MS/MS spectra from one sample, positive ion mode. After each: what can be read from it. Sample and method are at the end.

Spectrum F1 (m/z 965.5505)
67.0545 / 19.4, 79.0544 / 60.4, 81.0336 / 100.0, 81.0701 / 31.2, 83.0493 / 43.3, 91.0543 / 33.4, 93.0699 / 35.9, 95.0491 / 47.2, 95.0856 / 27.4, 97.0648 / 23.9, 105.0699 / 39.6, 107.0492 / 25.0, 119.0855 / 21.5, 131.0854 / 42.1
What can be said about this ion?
Ion C44H85O22+, likely [2M+H]+ of C22H42O11; structure open. Another ion of the same compound would help confirm this. Estimated probability 0.75. Observed at 3.6 min.
Fragment ions: 131.0854: C10H11+; 119.0855: C9H11+; 107.0492: C7H7O+; 105.0699: C8H9+; 97.0648: C6H9O+; 95.0856: C7H11+; 95.0491: C6H7O+; 93.0699: C7H9+; 91.0543: C7H7+; 83.0493: C5H7O+; 81.0701: C6H9+; 81.0336: C5H5O+; 79.0544: C6H7+; 67.0545: C5H7+

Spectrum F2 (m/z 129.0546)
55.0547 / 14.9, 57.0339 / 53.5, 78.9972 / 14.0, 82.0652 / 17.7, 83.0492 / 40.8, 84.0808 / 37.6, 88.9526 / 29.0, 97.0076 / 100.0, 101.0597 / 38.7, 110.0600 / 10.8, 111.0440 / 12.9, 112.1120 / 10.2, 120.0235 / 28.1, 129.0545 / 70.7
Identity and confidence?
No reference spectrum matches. No formula scored well. Precursor loses H2O to 111.0440, CO to 101.0597, CH2O2 to 83.0492, C2H2O3 to 55.0547. Fragments with one fitting formula: 111.0440 C6H7O2+, 101.0597 C5H9O2+, 83.0492 C5H7O+, 57.0339 C3H5O+, 55.0547 C4H7+. Observed at 3.6 min.

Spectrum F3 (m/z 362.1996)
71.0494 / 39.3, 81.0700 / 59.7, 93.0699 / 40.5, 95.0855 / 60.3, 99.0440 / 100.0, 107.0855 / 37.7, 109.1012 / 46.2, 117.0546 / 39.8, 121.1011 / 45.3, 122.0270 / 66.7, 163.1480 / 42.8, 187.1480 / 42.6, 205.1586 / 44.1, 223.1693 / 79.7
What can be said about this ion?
Ion C17H32NO5S+, likely [M+H]+ of C17H31NO5S; structure open. Estimated probability 0.77. Observed at 3.8 min.
Fragment ions: 223.1693: C14H23O2+; 205.1586: C14H21O+; 187.1480: C14H19+; 163.1480: C12H19+; 122.0270: C3H8NO2S+; 121.1011: C9H13+; 117.0546: C5H9O3+; 109.1012: C8H13+; 107.0855: C8H11+; 99.0440: C5H7O2+; 95.0855: C7H11+; 93.0699: C7H9+; 81.0700: C6H9+; 71.0494: C4H7O+

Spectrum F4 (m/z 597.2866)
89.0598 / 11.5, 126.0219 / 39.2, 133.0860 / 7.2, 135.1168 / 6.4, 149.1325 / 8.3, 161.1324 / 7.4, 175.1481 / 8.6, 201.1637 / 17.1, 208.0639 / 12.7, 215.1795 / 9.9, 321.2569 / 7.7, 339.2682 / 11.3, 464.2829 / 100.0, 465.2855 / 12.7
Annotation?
The ion is C26H49N2O9S2+. Observed at 3.8 min.

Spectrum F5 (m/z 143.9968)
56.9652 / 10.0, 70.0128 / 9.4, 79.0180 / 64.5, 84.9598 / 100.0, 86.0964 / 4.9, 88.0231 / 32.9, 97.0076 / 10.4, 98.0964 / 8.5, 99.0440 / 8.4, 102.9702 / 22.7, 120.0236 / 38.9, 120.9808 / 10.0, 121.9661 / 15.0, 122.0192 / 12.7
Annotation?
Reads as inorganic or metal-containing ion. This scan alone may not settle the call. Estimated probability 0.78. Observed at 3.8 min.

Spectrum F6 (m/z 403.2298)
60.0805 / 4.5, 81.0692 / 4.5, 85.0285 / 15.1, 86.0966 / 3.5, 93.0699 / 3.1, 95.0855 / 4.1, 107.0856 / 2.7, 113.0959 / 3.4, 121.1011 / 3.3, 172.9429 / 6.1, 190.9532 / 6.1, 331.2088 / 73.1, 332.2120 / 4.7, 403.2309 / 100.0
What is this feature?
Best ion formula, uncertain: C18H36NaO8+. Estimated probability 0.63. Observed at 3.8 min.
Fragment ions: 403.2309: C18H36NaO8+ precursor; 331.2088: C15H32NaO6+ (C3H4O2 lost); 121.1011: C9H13+; 113.0959: C7H13O+; 95.0855: C7H11+; 93.0699: C7H9+; 85.0285: C4H5O2+; 81.0692: C6H9+
Ranked candidates for C18H36O8 [M+Na]+: 0.14 CCC(C)COCCOCCOCCOCCOCCOCCC(=O)O; 0.06 CCCCCOCCOCCOCCOCCOCCOCCC(=O)O; 0.80 other

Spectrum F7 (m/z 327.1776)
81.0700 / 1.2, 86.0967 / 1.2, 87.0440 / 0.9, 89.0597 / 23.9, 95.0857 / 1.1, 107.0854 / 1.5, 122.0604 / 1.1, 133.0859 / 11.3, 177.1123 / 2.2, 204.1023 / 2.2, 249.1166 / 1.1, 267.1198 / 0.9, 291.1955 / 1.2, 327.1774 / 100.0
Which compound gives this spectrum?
Ion C15H28NaO6+, likely [M+Na]+ of C15H28O6; structure open. Estimated probability 0.78. Observed at 3.9 min.
Fragment ions: 327.1774: C15H28NaO6+ precursor; 177.1123: C8H17O4+; 107.0854: C8H11+; 95.0857: C7H11+; 89.0597: C4H9O2+; 81.0700: C6H9+

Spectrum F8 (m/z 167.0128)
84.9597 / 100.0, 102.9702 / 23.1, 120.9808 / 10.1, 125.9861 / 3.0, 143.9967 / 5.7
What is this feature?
Reads as inorganic or metal-containing ion. Estimated probability 0.80. Observed at 3.9 min.

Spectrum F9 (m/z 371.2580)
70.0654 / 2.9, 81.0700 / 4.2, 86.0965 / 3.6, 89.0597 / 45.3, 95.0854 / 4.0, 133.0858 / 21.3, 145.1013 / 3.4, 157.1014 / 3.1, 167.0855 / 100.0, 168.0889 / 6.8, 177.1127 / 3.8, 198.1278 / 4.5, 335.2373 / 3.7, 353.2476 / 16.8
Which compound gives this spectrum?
Best ion formula, uncertain: C24H35O3+. May be an in-source fragment. Estimated probability 0.88. Observed at 4.0 min.
Fragment ions: 353.2476: C24H33O2+ (H2O lost); 167.0855: C13H11+; 95.0854: C7H11+; 81.0700: C6H9+

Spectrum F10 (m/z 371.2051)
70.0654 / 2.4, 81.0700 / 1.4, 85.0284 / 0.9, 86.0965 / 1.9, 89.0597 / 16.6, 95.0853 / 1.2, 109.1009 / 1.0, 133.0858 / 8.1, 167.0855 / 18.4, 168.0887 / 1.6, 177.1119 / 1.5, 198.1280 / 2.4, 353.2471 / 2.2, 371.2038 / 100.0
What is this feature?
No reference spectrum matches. No formula scored well. Fragments with one fitting formula: 109.1009 C8H13+, 95.0853 C7H11+, 89.0597 C4H9O2+, 86.0965 C5H12N+, 85.0284 C4H5O2+, 81.0700 C6H9+, 70.0654 C4H8N+. Commonly read as 89.0597 (polyethylene glycol unit), though other structures fit. Observed at 4.0 min.

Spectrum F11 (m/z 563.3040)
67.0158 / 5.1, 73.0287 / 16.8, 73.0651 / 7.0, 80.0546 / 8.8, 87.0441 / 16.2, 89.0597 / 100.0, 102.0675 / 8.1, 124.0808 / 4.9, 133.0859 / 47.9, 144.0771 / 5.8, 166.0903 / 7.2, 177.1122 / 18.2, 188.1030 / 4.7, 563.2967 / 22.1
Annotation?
Ion C25H48NaO12+, likely [M+Na]+ of C25H48O12; structure open. Another ion of the same compound would help confirm this. Estimated probability 0.83. Observed at 4.0 min.
Fragment ions: 177.1122: C8H17O4+; 89.0597: C4H9O2+; 87.0441: C4H7O2+; 73.0651: C4H9O+; 73.0287: C3H5O2+; 67.0158: C2H4NaO+

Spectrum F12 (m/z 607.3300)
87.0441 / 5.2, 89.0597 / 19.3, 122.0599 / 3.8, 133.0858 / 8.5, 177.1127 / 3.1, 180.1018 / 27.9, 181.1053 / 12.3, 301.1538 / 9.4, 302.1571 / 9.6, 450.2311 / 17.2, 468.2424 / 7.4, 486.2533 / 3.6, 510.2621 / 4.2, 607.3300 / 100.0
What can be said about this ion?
Best ion formula, uncertain: C29H51O13+. This scan alone may not settle the call. Observed at 4.1 min.

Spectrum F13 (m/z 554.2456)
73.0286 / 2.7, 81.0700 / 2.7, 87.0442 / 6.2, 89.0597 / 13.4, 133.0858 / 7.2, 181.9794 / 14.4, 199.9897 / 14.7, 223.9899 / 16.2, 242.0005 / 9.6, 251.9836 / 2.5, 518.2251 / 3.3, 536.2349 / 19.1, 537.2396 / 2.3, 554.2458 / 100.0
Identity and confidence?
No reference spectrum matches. No formula scored well. Precursor loses H2O to 536.2349, 2 H2O to 518.2251. Fragments with one fitting formula: 89.0597 C4H9O2+, 87.0442 C4H7O2+, 81.0700 C6H9+, 73.0286 C3H5O2+. Commonly read as 89.0597 (polyethylene glycol unit), though other structures fit. Observed at 4.1 min.

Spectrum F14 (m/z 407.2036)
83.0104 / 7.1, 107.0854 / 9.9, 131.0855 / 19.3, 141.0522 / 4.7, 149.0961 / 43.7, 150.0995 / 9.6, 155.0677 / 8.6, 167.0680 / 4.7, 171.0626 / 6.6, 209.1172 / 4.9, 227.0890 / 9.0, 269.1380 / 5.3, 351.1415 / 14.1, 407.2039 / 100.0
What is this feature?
Ion C20H32NaO7+, likely [M+Na]+ of C20H32O7; structure open. Estimated probability 0.76. Observed at 4.1 min.
Fragment ions: 407.2039: C20H32NaO7+ precursor; 351.1415: C16H24NaO7+ (C4H8 lost); 269.1380: C14H21O5+; 227.0890: C9H16NaO5+; 209.1172: C12H17O3+; 171.0626: C6H12NaO4+; 167.0680: C7H12NaO3+; 155.0677: C6H12NaO3+; 149.0961: C10H13O+; 141.0522: C5H10NaO3+; 131.0855: C10H11+; 107.0854: C8H11+; 83.0104: C2H4NaO2+

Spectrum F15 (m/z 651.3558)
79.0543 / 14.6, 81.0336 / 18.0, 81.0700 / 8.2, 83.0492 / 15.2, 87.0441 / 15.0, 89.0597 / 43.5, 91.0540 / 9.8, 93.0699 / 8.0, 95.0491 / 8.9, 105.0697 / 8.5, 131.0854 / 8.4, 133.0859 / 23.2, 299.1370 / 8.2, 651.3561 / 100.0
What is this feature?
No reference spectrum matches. No formula scored well. Fragments with one fitting formula: 131.0854 C10H11+, 105.0697 C8H9+, 95.0491 C6H7O+, 93.0699 C7H9+, 91.0540 C7H7+, 89.0597 C4H9O2+, 87.0441 C4H7O2+, 83.0492 C5H7O+, 81.0700 C6H9+, 81.0336 C5H5O+, 79.0543 C6H7+. Commonly read as 91.0540 (benzyl or tropylium), 89.0597 (polyethylene glycol unit), though other structures fit. Observed at 4.1 min.

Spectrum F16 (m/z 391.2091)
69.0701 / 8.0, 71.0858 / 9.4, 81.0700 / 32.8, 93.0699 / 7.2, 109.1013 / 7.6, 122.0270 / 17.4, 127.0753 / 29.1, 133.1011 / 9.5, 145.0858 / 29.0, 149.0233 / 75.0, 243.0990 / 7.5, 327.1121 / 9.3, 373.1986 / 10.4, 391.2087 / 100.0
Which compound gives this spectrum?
Best ion formula, uncertain: C20H32NaO6+. Estimated probability 0.81. Observed at 4.2 min.
Fragment ions: 391.2087: C20H32NaO6+ precursor; 373.1986: C20H30NaO5+ (H2O lost); 243.0990: C13H16NaO3+; 149.0233: C8H5O3+; 145.0858: C7H13O3+; 127.0753: C7H11O2+; 109.1013: C8H13+; 93.0699: C7H9+; 81.0700: C6H9+; 71.0858: C5H11+; 69.0701: C5H9+

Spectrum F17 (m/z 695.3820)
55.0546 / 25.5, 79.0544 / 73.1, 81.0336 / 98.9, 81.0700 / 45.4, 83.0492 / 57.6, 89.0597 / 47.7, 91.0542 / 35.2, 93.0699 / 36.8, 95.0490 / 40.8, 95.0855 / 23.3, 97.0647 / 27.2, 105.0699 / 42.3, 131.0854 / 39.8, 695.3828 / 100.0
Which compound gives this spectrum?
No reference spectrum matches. No formula scored well. Fragments with one fitting formula: 131.0854 C10H11+, 105.0699 C8H9+, 97.0647 C6H9O+, 95.0855 C7H11+, 95.0490 C6H7O+, 93.0699 C7H9+, 91.0542 C7H7+, 89.0597 C4H9O2+, 83.0492 C5H7O+, 81.0700 C6H9+, 81.0336 C5H5O+, 79.0544 C6H7+, 55.0546 C4H7+. Commonly read as 91.0542 (benzyl or tropylium), 89.0597 (polyethylene glycol unit), though other structures fit. Observed at 4.2 min.

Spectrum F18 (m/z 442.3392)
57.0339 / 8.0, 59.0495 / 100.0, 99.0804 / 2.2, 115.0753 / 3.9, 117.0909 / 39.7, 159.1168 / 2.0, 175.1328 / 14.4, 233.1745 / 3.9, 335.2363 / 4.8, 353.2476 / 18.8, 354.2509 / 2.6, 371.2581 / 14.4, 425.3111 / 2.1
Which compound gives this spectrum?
Best ion formula, uncertain: C21H48NO8+. Another ion of the same compound would help confirm this. Estimated probability 0.53. Observed at 4.2 min.
Fragment ions: 175.1328: C9H19O3+; 117.0909: C6H13O2+; 59.0495: C3H7O+; 57.0339: C3H5O+

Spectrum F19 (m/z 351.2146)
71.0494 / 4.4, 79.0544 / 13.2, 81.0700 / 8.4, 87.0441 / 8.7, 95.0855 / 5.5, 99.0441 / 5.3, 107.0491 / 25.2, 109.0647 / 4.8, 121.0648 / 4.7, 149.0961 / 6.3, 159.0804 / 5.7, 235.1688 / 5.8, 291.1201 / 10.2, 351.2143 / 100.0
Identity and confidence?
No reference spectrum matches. No formula scored well. Fragments with one fitting formula: 149.0961 C10H13O+, 121.0648 C8H9O+, 109.0647 C7H9O+, 107.0491 C7H7O+, 99.0441 C5H7O2+, 95.0855 C7H11+, 87.0441 C4H7O2+, 81.0700 C6H9+, 79.0544 C6H7+, 71.0494 C4H7O+. Observed at 4.2 min.

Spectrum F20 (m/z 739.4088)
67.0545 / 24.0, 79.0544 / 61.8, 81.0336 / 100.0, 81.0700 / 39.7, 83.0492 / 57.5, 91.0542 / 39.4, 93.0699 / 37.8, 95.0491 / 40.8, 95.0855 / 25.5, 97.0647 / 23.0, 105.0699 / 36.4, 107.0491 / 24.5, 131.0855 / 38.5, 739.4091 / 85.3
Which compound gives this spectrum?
Ion C33H64NaO16+, likely [M+Na]+ of C33H64O16; structure open. Another ion of the same compound would help confirm this. Estimated probability 0.79. Observed at 4.2 min.
Fragment ions: 739.4091: C33H64NaO16+ precursor; 131.0855: C10H11+; 107.0491: C7H7O+; 105.0699: C8H9+; 97.0647: C6H9O+; 95.0855: C7H11+; 95.0491: C6H7O+; 93.0699: C7H9+; 91.0542: C7H7+; 83.0492: C5H7O+; 81.0700: C6H9+; 81.0336: C5H5O+; 79.0544: C6H7+; 67.0545: C5H7+

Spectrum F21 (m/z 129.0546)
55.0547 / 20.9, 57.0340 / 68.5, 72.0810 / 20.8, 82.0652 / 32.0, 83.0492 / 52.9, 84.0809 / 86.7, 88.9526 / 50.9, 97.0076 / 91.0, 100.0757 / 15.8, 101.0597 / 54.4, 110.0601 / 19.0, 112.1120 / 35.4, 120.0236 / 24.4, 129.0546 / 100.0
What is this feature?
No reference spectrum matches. No formula scored well. Precursor loses CO to 101.0597, CH2O2 to 83.0492, C2H2O3 to 55.0547. Fragments with one fitting formula: 101.0597 C5H9O2+, 83.0492 C5H7O+, 57.0340 C3H5O+, 55.0547 C4H7+. Observed at 4.2 min.

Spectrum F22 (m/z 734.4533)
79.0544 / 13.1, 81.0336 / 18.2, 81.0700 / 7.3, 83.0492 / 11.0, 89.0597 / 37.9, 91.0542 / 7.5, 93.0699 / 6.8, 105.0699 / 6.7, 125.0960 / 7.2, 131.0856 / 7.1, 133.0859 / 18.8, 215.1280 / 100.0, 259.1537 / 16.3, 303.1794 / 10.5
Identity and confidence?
Ion C33H68NO16+, likely [M+NH4]+ of C33H64O16; structure open. This scan alone may not settle the call. Estimated probability 0.78. Observed at 4.2 min.
Fragment ions: 303.1794: C15H27O6+; 259.1537: C13H23O5+; 215.1280: C11H19O4+; 131.0856: C10H11+; 125.0960: C8H13O+; 105.0699: C8H9+; 93.0699: C7H9+; 91.0542: C7H7+; 89.0597: C4H9O2+; 83.0492: C5H7O+; 81.0700: C6H9+; 81.0336: C5H5O+; 79.0544: C6H7+

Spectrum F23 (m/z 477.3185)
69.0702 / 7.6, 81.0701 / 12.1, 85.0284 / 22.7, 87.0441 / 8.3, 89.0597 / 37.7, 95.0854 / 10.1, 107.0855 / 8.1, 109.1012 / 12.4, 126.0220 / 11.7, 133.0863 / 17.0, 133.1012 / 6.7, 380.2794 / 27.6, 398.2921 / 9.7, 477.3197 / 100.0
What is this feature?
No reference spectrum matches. No formula scored well. Fragments with one fitting formula: 109.1012 C8H13+, 107.0855 C8H11+, 95.0854 C7H11+, 89.0597 C4H9O2+, 87.0441 C4H7O2+, 85.0284 C4H5O2+, 81.0701 C6H9+, 69.0702 C5H9+. Commonly read as 89.0597 (polyethylene glycol unit), though other structures fit. Observed at 4.2 min.

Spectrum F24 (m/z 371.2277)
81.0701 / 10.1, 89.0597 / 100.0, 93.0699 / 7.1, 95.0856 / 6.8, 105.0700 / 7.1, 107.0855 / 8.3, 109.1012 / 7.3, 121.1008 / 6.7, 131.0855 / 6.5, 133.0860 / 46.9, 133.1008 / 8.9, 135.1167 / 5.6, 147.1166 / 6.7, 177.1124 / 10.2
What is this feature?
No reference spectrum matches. Tentative formulas, best first: C16H35O9+ (100% of fragment height). Top candidate: [M+H]+ of C16H34O9. Under C16H35O9+: fragment formulas: 177.1124 C8H17O4+, 147.1166 C11H15+, 135.1167 C10H15+, 131.0855 C10H11+, 121.1008 C9H13+, 109.1012 C8H13+, 107.0855 C8H11+, 105.0700 C8H9+, 95.0856 C7H11+, 93.0699 C7H9+, 89.0597 C4H9O2+, 81.0701 C6H9+. Observed at 4.2 min.

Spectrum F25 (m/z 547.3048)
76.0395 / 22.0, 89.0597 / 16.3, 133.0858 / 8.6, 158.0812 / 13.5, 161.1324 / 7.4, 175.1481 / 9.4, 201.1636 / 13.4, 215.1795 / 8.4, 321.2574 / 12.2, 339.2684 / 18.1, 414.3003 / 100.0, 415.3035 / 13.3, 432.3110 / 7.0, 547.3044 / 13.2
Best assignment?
The ion is C26H47N2O8S+. Observed at 4.2 min.

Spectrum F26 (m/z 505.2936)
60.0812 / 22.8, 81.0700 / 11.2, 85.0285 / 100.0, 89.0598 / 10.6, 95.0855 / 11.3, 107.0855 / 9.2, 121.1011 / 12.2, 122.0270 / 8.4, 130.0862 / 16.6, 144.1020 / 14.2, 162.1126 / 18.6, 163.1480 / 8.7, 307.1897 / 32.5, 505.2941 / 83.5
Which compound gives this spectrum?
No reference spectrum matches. No formula scored well. Fragments with one fitting formula: 163.1480 C12H19+, 162.1126 C7H16NO3+, 144.1020 C7H14NO2+, 130.0862 C6H12NO2+, 121.1011 C9H13+, 107.0855 C8H11+, 95.0855 C7H11+, 89.0598 C4H9O2+, 85.0285 C4H5O2+, 81.0700 C6H9+, 60.0812 C3H10N+. Commonly read as 85.0285 (the acylcarnitine marker), though other structures fit. Observed at 4.2 min.

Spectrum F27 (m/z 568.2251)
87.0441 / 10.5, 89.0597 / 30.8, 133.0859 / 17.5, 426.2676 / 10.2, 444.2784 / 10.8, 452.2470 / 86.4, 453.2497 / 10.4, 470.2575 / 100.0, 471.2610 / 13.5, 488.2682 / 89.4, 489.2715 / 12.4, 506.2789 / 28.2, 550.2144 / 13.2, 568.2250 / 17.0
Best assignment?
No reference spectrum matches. Tentative formulas, best first: C24H44NO8P2S+ (86% of fragment height). Precursor loses H2O to 550.2144, SO3 to 488.2682. Fragments with one fitting formula: 89.0597 C4H9O2+, 87.0441 C4H7O2+. Commonly read as 89.0597 (polyethylene glycol unit), though other structures fit. Observed at 4.3 min.

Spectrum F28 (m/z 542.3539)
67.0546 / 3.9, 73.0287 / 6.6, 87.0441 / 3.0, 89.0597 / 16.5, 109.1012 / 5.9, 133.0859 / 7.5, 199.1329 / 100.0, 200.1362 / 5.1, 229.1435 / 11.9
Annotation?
Ion C25H52NO11+, likely [M+NH4]+ of C25H48O11; structure open. Estimated probability 0.74. Observed at 4.3 min.
Fragment ions: 229.1435: C12H21O4+; 199.1329: C11H19O3+; 109.1012: C8H13+; 89.0597: C4H9O2+; 73.0287: C3H5O2+

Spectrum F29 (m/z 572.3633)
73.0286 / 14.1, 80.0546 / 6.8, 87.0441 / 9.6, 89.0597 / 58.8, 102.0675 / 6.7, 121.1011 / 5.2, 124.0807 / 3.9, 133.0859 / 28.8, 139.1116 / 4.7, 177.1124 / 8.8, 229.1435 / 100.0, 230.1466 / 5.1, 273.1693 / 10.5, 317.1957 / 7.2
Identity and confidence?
Ion C26H54NO12+, likely [M+NH4]+ of C26H50O12; structure open. Estimated probability 0.77. Observed at 4.3 min.
Fragment ions: 273.1693: C14H25O5+; 229.1435: C12H21O4+; 177.1124: C8H17O4+; 139.1116: C9H15O+; 121.1011: C9H13+; 89.0597: C4H9O2+; 87.0441: C4H7O2+; 73.0286: C3H5O2+
Ranked candidates for C26H50O12 [M+NH4]+: 0.17 O=C(CCCCCCCCC(=O)OCCOCCOCCOCCO)OCCOCCOCCOCCO; 0.05 O=C(O)CCCCCCCCC(=O)OCCOCCOCCOCCOCCOCCOCCOCCO (in silico); 0.78 other

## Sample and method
Sample origin: Homo sapiens
Instrument: Q Exactive
Study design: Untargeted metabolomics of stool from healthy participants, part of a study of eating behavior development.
Sample: extract: ethanol-water (9:1); method: C18 RP-UHPLC, Q Exactive, positive mode; material: stool; clinical group: healthy
Title: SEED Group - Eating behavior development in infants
Keywords: Metabolomics
